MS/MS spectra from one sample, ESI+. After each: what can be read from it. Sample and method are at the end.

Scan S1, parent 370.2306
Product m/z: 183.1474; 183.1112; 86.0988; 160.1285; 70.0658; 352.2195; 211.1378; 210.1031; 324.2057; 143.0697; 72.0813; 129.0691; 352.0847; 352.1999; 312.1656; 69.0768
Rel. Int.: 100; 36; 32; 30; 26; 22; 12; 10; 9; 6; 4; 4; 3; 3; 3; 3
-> Mass differences fit H2O to 352.2195. Small ions: 70.0658 C4H8N+. No confident formula. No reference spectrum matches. Retention 17.2 min.

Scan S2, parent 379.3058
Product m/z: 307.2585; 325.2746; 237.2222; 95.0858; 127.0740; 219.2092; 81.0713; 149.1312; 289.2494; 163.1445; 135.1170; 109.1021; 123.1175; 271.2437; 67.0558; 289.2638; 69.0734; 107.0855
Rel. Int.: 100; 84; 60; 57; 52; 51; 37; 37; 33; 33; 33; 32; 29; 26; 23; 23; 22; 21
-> Mass differences fit 3 H2O to 325.2746. Small ions: 135.1170 C10H15+, 123.1175 C9H15+, 109.1021 C8H13+, 107.0855 C8H11+, 95.0858 C7H11+. No confident formula. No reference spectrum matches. Retention 17.2 min.

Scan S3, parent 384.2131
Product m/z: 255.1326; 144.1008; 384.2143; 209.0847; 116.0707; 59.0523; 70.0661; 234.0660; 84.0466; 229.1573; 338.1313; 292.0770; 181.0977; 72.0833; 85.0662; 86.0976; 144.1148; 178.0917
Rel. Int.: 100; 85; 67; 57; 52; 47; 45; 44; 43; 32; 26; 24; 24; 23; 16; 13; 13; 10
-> Small ions: 116.0707 C5H10NO2+, 86.0976 C5H12N+, 70.0661 C4H8N+. No confident formula. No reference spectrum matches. Retention 17.3 min.

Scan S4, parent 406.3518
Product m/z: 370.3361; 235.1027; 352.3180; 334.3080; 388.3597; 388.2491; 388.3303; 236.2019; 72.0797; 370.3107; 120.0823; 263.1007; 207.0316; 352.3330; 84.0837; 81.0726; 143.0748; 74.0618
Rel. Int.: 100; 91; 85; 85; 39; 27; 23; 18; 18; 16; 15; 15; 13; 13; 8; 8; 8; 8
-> Small ions: 72.0797 C4H10N+. No confident formula. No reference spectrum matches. Retention 17.3 min.

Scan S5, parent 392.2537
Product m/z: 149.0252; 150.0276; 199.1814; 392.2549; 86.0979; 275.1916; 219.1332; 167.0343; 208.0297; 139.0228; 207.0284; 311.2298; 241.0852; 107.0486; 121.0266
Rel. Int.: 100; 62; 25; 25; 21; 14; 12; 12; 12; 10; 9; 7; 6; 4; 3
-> Best ion formula, uncertain: C21H34N3O4+. This spectrum alone may not be enough to confirm it. Retention 17.3 min.
Candidates for C21H33N3O4 [M+H]+, with the chance of each: CC(C)(C)C(=O)Nc1cc(NC(=O)C(C)(C)C)c(O)c(NC(=O)C(C)(C)C)c1 (in silico): 11%; something else: 89%
Fragment ions: m/z 107.0486 C7H7O+; m/z 167.0343 C8H7O4+; m/z 199.1814 C11H23N2O+ (loss of C10H11NO3); m/z 219.1332 C9H19N2O4+ (loss of C12H15N); m/z 392.2549 C21H34N3O4+ precursor

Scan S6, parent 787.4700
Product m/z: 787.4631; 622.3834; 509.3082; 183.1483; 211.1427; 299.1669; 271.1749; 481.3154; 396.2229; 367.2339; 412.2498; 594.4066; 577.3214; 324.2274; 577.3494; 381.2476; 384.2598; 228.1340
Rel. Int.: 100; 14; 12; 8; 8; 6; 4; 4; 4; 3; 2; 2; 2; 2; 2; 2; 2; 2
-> No confident formula. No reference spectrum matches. Retention 17.4 min.

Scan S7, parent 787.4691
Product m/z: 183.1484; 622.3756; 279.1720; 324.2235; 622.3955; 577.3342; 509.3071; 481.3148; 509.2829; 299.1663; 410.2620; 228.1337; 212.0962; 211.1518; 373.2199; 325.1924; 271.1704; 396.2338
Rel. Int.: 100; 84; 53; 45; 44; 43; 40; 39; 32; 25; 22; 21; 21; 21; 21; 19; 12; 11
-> C39H63N8O9+; most likely C39H62N8O9 as [M+H]+. No structure assigned. A better scan would help confirm this. Retention 17.4 min.
Fragment ions: m/z 212.0962 C13H12N2O+•; m/z 228.1337 C10H18N3O3+; m/z 271.1704 C18H23O2+; m/z 279.1720 C15H23N2O3+; m/z 324.2235 C12H30N5O5+

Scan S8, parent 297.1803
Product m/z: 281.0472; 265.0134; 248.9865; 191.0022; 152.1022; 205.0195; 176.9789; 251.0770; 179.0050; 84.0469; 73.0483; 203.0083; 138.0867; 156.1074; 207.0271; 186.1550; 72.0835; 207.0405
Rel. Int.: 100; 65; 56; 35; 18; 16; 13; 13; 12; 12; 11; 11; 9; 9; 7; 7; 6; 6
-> Likely siloxane background ion. Retention 17.4 min.

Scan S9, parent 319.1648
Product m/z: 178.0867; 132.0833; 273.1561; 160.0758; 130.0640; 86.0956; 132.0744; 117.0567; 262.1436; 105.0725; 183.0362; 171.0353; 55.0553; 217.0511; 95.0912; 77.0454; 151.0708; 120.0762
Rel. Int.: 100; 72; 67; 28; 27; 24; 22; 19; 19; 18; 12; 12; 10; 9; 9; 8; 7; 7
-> C17H23N2O4+; most likely C17H22N2O4 as [M+H]+. No structure assigned. Retention 17.5 min.

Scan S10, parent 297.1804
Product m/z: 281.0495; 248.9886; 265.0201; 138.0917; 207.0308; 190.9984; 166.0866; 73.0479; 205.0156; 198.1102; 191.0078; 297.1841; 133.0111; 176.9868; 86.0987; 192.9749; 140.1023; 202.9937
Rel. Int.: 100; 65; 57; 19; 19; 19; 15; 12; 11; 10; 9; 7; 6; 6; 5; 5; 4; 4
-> Likely siloxane background ion. Retention 17.6 min.

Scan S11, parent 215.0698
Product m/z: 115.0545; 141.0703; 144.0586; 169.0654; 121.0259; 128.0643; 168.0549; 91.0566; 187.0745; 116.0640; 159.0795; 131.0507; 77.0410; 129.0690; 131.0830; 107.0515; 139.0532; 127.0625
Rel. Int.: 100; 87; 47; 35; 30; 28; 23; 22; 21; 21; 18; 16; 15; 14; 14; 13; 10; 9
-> Mass differences fit CO to 187.0745, CH2O2 to 169.0654, C2H2O3 to 141.0703, C3H2O3 to 129.0690. Small ions: 141.0703 C11H9+, 115.0545 C9H7+. No confident formula. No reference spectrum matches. Retention 17.6 min.

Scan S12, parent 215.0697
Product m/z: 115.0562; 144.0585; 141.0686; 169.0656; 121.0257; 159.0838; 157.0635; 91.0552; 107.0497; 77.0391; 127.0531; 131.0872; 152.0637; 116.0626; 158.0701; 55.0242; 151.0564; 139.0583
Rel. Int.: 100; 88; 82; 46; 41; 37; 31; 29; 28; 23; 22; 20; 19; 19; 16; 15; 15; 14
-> Mass differences fit CH2O2 to 169.0656. Small ions: 91.0552 C7H7+, 77.0391 C6H5+. No confident formula. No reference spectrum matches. Retention 17.7 min.

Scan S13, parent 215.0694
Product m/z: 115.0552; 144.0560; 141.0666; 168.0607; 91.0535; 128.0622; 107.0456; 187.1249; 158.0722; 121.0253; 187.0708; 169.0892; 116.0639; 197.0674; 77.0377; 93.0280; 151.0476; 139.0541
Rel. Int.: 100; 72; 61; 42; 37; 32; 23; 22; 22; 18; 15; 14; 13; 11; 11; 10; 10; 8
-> Best ion formula, uncertain: C13H11O3+. This spectrum alone may not be enough to confirm it. Retention 17.7 min.

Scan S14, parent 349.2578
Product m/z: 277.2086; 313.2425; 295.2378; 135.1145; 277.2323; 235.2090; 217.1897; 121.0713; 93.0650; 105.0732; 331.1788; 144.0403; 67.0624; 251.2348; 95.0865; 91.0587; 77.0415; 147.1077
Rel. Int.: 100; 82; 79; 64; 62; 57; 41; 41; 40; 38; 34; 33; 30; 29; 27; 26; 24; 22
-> Small ions: 95.0865 C7H11+. No confident formula. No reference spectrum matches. Retention 17.7 min.

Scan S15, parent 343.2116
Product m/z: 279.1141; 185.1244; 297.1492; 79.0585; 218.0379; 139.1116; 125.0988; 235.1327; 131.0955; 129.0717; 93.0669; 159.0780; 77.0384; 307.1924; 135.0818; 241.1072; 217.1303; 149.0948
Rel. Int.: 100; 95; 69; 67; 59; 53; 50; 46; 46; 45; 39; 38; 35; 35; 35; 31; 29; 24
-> Mass differences fit 2 H2O to 307.1924. Small ions: 135.0818 C9H11O+, 77.0384 C6H5+. No confident formula. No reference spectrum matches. Retention 17.8 min.

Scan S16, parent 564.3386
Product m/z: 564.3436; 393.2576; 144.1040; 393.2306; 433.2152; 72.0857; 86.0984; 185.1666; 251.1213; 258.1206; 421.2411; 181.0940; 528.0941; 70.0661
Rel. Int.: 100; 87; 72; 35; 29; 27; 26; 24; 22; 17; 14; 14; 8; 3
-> The ion is C28H46N5O7+. A better scan would help confirm this. Retention 17.8 min.

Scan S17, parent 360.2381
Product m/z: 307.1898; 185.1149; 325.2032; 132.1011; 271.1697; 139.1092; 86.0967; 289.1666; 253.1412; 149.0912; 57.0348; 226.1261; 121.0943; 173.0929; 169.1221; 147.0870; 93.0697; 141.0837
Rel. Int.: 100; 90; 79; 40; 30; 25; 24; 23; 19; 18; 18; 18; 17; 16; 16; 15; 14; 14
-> Mass differences fit H2O + NH3 to 325.2032. Small ions: 149.0912 C5H13N2O3+, 93.0697 C7H9+, 86.0967 C5H12N+. No confident formula. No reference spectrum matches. Retention 17.8 min.

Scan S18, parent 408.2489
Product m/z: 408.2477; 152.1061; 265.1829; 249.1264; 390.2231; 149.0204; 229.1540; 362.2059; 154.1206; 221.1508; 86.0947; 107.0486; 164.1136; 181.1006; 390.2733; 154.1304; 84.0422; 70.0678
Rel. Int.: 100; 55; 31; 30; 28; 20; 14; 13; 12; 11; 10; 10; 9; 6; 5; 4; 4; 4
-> Candidate ion formulas, none certain: C21H34N3O5+ (score 0.21, explains 64%). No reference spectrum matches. Retention 17.8 min.

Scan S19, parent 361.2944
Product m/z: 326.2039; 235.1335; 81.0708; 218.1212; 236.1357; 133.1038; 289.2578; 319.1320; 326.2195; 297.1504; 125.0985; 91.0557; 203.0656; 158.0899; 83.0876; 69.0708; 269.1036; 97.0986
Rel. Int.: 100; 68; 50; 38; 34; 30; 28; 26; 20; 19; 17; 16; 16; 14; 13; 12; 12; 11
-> Small ions: 81.0708 C6H9+, 69.0708 C5H9+. No confident formula. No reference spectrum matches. Retention 17.9 min.

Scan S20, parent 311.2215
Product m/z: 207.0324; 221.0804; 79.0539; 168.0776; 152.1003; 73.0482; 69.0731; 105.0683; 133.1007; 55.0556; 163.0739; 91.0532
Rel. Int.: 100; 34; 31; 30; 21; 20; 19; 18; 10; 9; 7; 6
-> Best ion formula, uncertain: C18H31O4+. A better scan would help confirm this. Much of the strong signal is not assigned to this ion. Retention 17.9 min.

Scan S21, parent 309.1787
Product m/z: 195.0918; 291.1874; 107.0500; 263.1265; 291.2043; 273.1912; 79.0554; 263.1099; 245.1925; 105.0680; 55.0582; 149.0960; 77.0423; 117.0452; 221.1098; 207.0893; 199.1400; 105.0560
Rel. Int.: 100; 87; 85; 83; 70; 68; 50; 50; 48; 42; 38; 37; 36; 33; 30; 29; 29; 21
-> Small ions: 107.0500 C7H7O+, 79.0554 C6H7+. No confident formula. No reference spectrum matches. Retention 18.0 min.

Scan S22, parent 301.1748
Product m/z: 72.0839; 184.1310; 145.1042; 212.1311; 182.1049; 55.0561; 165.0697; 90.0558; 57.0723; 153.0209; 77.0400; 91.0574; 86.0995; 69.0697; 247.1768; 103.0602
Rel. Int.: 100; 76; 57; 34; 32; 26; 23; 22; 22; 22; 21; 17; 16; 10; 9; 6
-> Small ions: 90.0558 C3H8NO2+, 69.0697 C5H9+. No confident formula. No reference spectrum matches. Retention 18.1 min.

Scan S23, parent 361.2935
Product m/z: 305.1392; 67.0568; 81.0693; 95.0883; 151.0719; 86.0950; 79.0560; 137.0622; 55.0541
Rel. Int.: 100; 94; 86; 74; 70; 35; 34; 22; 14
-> Small ions: 81.0693 C6H9+, 55.0541 C4H7+. No confident formula. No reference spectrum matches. Retention 18.1 min.

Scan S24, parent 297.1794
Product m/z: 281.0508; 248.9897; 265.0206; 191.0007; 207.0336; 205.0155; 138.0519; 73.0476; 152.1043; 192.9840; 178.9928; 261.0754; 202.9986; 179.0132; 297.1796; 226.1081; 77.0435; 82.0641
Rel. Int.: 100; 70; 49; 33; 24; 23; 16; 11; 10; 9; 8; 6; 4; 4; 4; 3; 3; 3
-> Likely siloxane background ion. Retention 18.1 min.

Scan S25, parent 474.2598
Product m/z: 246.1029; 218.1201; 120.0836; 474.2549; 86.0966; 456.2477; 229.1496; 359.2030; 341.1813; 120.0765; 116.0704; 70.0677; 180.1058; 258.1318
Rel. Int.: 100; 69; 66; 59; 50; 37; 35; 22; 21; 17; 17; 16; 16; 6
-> Small ions: 116.0704 C5H10NO2+, 86.0966 C5H12N+. No confident formula. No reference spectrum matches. Retention 18.1 min.

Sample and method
Source given for the study: vinegar
Mass spectrometer: Agilent 5977B,  TripleTOF5600
Sample metadata: material: commercial vinegar
Title: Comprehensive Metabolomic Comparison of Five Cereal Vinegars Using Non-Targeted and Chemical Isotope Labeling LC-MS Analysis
